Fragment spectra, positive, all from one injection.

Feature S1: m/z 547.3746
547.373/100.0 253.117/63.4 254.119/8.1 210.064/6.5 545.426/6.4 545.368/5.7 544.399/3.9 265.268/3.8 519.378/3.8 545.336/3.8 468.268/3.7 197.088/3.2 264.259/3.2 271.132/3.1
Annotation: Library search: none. Tentative formulas, best first: C28H55N2O6S+ (46% of fragment height). Retention 11.4 min.

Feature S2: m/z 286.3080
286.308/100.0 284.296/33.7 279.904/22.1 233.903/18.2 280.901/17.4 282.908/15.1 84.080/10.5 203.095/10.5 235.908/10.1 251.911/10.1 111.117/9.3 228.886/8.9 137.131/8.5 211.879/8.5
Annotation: Tentative composition C18H40NO+. This scan alone may not settle the call. Retention 11.4 min.

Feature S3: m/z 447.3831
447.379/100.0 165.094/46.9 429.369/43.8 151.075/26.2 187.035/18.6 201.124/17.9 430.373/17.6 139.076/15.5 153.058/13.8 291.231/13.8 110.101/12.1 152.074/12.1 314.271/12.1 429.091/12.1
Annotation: Tentative composition C29H51O3+. Retention 11.4 min.

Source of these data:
Organism or sample type: Mus musculus
Mass spectrometer: maXis
Preparation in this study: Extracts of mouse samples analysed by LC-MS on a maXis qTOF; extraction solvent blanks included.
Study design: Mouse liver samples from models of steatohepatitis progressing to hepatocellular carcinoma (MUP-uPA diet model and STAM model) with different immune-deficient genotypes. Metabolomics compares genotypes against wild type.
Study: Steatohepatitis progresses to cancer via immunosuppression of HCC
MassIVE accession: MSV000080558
